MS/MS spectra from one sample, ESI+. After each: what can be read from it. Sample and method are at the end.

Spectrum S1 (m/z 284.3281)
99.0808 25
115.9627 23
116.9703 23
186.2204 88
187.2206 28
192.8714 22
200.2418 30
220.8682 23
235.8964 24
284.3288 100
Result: Unassigned. Retention 804 s.

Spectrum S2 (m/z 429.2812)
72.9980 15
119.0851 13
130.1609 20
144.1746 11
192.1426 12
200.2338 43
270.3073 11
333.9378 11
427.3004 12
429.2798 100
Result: Fragments with one fitting formula: 144.1746 C9H22N+, 130.1609 C8H20N+. Retention 786 s.

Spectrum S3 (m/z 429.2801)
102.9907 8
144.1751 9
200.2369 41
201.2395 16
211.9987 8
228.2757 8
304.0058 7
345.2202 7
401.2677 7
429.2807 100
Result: Fragments with one fitting formula: 144.1751 C9H22N+. Retention 817 s.

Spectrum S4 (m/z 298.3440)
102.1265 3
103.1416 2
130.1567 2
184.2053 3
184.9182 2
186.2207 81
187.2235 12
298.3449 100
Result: Candidate ion formulas, none certain: C20H44N+ (score 0.21, explains 42%). Retention 795 s.

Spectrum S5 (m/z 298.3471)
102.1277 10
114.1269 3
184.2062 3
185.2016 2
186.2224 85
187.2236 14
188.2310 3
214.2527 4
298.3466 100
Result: Fragments with one fitting formula: 102.1277 C6H16N+. Candidate ion formulas, none certain: C20H44N+ (score 0.38, explains 46%). Retention 827 s.

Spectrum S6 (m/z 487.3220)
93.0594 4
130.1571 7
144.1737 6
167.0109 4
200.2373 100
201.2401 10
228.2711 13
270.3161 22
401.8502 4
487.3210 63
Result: Fragments with one fitting formula: 144.1737 C9H22N+. Candidate ion formulas, none certain: C25H47N2O5S+ (score 0.09, explains 68%). Retention 824 s.

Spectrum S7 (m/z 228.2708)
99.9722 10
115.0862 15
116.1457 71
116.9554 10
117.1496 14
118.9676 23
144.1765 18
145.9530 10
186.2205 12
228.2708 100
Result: Tentative composition C15H34N+. A better scan would help confirm this. Much of the strong signal is not assigned to this ion. Retention 696 s.

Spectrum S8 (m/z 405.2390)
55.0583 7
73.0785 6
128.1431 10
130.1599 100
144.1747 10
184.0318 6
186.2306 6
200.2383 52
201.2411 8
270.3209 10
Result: Fragments with one fitting formula: 144.1747 C9H22N+, 130.1599 C8H20N+, 128.1431 C8H18N+. Retention 831 s.

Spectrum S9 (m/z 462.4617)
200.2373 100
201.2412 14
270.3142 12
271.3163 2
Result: Candidate ion formulas, none certain: C31H60NO+ (score 0.43, explains 67%). Retention 820 s.

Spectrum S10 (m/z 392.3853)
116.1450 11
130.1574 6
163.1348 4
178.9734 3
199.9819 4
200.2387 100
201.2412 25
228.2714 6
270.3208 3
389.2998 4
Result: Fragments with one fitting formula: 130.1574 C8H20N+, 116.1450 C7H18N+. Candidate ion formulas, none certain: C26H50NO+ (score 0.27, explains 41%). Retention 724 s.

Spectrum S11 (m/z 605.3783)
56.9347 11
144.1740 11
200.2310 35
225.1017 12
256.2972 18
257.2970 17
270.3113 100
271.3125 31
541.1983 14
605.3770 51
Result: Fragments with one fitting formula: 144.1740 C9H22N+. Retention 835 s.

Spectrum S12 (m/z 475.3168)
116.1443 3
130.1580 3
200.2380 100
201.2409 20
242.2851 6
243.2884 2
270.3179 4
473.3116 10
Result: Candidate ion formulas, none certain: C27H43N2O5+ (score 0.22, explains 59%). Retention 739 s.

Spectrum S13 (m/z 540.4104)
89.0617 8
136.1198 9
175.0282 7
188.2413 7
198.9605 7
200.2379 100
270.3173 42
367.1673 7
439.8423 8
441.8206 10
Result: Fragments with one fitting formula: 89.0617 C4H9O2+. Retention 708 s.

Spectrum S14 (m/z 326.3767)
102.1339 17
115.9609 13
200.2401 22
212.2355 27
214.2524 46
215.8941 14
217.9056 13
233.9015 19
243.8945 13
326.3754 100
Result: Tentative composition C22H48N+. Much of the strong signal is not assigned to this ion. Retention 815 s.

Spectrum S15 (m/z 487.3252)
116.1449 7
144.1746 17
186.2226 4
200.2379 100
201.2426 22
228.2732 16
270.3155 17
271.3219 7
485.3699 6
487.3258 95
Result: Fragments with one fitting formula: 144.1746 C9H22N+, 116.1449 C7H18N+. Retention 727 s.

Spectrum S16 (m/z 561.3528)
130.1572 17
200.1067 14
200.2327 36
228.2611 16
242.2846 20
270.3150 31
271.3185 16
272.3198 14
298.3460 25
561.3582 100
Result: Unassigned. Retention 780 s.

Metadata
Source given for the study: environmental samples
Mass spectrometer: maXis
Preparation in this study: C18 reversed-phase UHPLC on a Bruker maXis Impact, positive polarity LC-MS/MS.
Material: bacterial isolate
Setting: cave
Title: Cave Bacteria Metabolic Profiling
